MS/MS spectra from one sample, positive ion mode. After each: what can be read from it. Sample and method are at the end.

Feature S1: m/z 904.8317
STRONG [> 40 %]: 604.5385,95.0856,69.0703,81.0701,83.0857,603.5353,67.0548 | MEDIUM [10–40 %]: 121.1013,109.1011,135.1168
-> Composition C57H110NO6+; not identified further. Class: Glycerolipids. RT = 6.2 min.
Assigned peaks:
  603.5353 C39H71O4+
  135.1168 C10H15+
  121.1013 C9H13+
  109.1011 C8H13+
  95.0856 C7H11+
  83.0857 C6H11+
  81.0701 C6H9+
  69.0703 C5H9+
  67.0548 C5H7+

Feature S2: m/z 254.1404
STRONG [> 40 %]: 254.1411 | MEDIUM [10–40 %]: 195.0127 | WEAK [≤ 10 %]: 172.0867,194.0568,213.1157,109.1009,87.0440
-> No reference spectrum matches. No formula scored well. Low-mass fragments fit 172.0867 C10H10N3+, 109.1009 C8H13+, 87.0440 C4H7O2+. RT = 6.6 min

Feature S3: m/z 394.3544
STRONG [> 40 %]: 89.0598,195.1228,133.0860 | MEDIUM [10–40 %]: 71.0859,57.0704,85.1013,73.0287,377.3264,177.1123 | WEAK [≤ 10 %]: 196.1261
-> C21H48NO5+; most likely C21H44O5 as [M+NH4]+. No structure assigned. Class: Organooxygen compounds. RT = 5.5 min.
Assigned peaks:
  377.3264 C21H45O5+ loss of NH3
  195.1228 C8H19O5+
  85.1013 C6H13+
  73.0287 C3H5O2+
  71.0859 C5H11+
  57.0704 C4H9+
Possible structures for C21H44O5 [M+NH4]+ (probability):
  2-[2-[2-(2-tridecoxyethoxy)ethoxy]ethoxy]ethanol, CCCCCCCCCCCCCOCCOCCOCCOCCO: 30%
  none of these: 70%

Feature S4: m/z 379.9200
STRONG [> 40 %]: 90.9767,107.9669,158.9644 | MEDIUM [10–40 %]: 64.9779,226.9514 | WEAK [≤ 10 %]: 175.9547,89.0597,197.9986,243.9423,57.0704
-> Reads as inorganic or metal-containing ion. RT = 7.4 min

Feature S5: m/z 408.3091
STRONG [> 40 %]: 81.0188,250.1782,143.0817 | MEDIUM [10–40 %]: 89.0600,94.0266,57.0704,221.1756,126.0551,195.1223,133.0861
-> Tentative composition C22H43NNaO4+. RT = 5.7 min.
Assigned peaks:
  250.1782 C13H25NNaO2+
  221.1756 C11H25O4+
  126.0551 C6H8NO2+
  94.0266 C3H5NNaO+
  81.0188 CH5O4+
  57.0704 C4H9+

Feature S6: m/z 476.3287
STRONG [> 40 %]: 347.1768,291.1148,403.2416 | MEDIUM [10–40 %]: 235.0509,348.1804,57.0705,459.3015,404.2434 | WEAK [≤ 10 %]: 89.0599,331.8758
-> [M+NH4]+ of C28H43O3P; best candidate, uncertain: bis(2,4-ditert-butylphenyl) hydrogen phosphite, CC(C)(C)c1ccc(OP(O)Oc2ccc(C(C)(C)C)cc2C(C)(C)C)c(C(C)(C)C)c1. Class: Benzene and substituted derivatives. RT = 6.0 min.
Assigned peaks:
  459.3015 C28H44O3P+ loss of NH3
  403.2416 C24H36O3P+ loss of C4H11N
  347.1768 C20H28O3P+
  291.1148 C16H20O3P+
  235.0509 C12H12O3P+
  57.0705 C4H9+
Possible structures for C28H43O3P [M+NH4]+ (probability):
  bis(2,4-ditert-butylphenyl) hydrogen phosphite, CC(C)(C)c1ccc(OP(O)Oc2ccc(C(C)(C)C)cc2C(C)(C)C)c(C(C)(C)C)c1: 58%
  none of these: 42%

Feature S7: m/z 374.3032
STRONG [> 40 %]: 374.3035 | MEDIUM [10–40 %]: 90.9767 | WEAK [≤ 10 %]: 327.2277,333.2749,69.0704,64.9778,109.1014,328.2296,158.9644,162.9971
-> Composition C22H41NNaO2+; not identified further. Another ion of the same compound would help confirm this. RT = 5.6 min

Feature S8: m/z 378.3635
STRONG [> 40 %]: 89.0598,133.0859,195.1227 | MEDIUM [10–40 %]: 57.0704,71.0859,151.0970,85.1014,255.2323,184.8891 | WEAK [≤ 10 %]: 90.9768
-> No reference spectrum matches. No formula scored well. Low-mass fragments fit 89.0598 C4H9O2+, 85.1014 C6H13+, 71.0859 C5H11+, 57.0704 C4H9+. Commonly read as 89.0598 (polyethylene glycol unit), though other structures fit. RT = 5.6 min

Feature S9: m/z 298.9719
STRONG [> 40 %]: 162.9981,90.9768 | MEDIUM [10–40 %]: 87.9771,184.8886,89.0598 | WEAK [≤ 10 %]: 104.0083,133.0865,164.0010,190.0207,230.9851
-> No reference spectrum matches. No formula scored well. Low-mass fragments fit 89.0598 C4H9O2+. RT = 6.9 min

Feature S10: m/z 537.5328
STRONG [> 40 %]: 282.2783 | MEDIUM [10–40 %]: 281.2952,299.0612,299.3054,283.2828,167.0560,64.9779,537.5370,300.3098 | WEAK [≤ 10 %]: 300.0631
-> C34H69N2O2+; most likely C34H68N2O2 as [M+H]+. No structure assigned. This scan alone may not settle the call. RT = 7.2 min.
Assigned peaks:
  537.5370 C34H69N2O2+ (precursor)
  299.3054 C18H39N2O+
  282.2783 C18H36NO+
  281.2952 C18H37N2+
Possible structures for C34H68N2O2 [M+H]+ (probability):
  N-[2-(hexadecanoylamino)ethyl]hexadecanamide, CCCCCCCCCCCCCCCC(=O)NCCNC(=O)CCCCCCCCCCCCCCC: 47%
  none of these: 53%

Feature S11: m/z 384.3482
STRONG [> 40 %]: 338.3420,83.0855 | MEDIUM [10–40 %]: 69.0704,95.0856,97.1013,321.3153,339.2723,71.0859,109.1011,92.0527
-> C23H46NO3+; most likely C23H45NO3 as [M+H]+. No structure assigned. This scan alone may not settle the call. RT = 5.8 min.
Assigned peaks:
  338.3420 C22H44NO+ loss of CH2O2
  321.3153 C22H41O+ loss of CH5NO2
  109.1011 C8H13+
  97.1013 C7H13+
  95.0856 C7H11+
  83.0855 C6H11+
  71.0859 C5H11+
  69.0704 C5H9+

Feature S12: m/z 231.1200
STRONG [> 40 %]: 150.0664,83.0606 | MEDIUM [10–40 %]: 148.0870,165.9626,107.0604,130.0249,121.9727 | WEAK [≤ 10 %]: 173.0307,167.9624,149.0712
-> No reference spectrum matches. No formula scored well. Low-mass fragments fit 148.0870 C8H10N3+, 107.0604 C6H7N2+, 83.0606 C4H7N2+. RT = 6.4 min

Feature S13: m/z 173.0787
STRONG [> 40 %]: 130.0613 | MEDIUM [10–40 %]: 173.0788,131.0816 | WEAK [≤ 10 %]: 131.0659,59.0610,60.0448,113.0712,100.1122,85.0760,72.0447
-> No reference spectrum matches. No formula scored well. Low-mass fragments fit 131.0816 C5H11N2O2+. RT = 7.3 min

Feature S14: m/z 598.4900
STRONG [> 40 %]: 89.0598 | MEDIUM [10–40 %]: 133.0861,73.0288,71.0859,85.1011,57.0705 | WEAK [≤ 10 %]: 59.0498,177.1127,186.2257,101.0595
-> [M+NH4]+ of C31H64O9; a weak lead is CCCCCCCCCCCCCCCOCCOCCOCCOCCOCCOCCOCCOCCO or something close to it. Class: Organooxygen compounds. RT = 5.8 min.
Assigned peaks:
  101.0595 C5H9O2+
  85.1011 C6H13+
  73.0288 C3H5O2+
  71.0859 C5H11+
  59.0498 C3H7O+
  57.0705 C4H9+
Possible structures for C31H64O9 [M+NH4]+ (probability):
  CCCCCCCCCCCCCCCOCCOCCOCCOCCOCCOCCOCCOCCO: 61%
  none of these: 39%

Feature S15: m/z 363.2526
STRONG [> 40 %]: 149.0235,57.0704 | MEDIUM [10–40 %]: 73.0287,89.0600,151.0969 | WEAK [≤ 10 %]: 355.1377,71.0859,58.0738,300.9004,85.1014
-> [M+H]+ of C22H34O4; a weak lead is Diheptyl phthalate, CCCCCCCOC(=O)c1ccccc1C(=O)OCCCCCCC or something close to it. Class: Benzene and substituted derivatives. RT = 5.8 min.
Assigned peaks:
  151.0969 C6H15O4+
  149.0235 C8H5O3+
  73.0287 C3H5O2+
  57.0704 C4H9+
Possible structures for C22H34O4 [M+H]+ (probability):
  Diisoheptyl phthalate, CC(C)CCCCOC(=O)c1ccccc1C(=O)OCCCCC(C)C: 30%
  Diheptyl phthalate, CCCCCCCOC(=O)c1ccccc1C(=O)OCCCCCCC: 13%
  bis(4,4-dimethylpentyl) benzene-1,2-dicarboxylate, CC(C)(C)CCCOC(=O)c1ccccc1C(=O)OCCCC(C)(C)C: 8%
  bis(2-ethylpentyl) benzene-1,2-dicarboxylate, CCCC(CC)COC(=O)c1ccccc1C(=O)OCC(CC)CCC: 5%
  bis(4-methylhexyl) benzene-1,2-dicarboxylate, CCC(C)CCCOC(=O)c1ccccc1C(=O)OCCCC(C)CC: 5%
  none of these: 39%

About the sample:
Mass spectrometer: Q Exactive
Material: water
Run type: medium control
Data set: ONR RatStudy
Accession: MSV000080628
